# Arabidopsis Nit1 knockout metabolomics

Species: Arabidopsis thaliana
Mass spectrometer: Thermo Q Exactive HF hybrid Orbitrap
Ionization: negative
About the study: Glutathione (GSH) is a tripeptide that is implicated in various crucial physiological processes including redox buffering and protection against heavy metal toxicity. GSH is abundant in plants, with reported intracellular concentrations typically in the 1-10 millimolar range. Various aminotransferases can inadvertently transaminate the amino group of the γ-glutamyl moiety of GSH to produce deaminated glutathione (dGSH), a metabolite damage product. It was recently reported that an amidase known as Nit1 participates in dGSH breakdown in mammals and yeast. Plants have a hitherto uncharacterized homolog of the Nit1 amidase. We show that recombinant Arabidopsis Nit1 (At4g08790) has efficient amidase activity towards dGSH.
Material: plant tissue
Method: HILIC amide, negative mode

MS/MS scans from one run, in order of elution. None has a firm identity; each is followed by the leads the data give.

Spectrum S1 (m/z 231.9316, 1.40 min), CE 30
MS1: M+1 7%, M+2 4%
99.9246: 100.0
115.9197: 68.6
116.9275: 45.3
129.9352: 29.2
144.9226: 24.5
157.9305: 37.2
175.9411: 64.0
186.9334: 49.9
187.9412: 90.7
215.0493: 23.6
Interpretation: Likely inorganic or metal-containing ion.

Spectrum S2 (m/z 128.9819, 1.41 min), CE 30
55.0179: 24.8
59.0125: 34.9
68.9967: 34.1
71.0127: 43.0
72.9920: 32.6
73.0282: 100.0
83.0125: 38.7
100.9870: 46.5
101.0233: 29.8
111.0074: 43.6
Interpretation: The ion is C4HO5-. Some main peaks are unassigned, so the spectrum may be mixed. The spectrum may be mixed.

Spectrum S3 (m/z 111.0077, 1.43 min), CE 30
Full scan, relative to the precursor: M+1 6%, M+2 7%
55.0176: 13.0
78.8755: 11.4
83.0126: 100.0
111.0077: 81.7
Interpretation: Ion C5H3O3-, likely [M-H]- of C5H4O3; structure open.
Fragment ions: 55.0176: C3H3O- loss of C2O2 | 83.0126: C4H3O2- loss of CO | 111.0077: C5H3O3- (precursor)
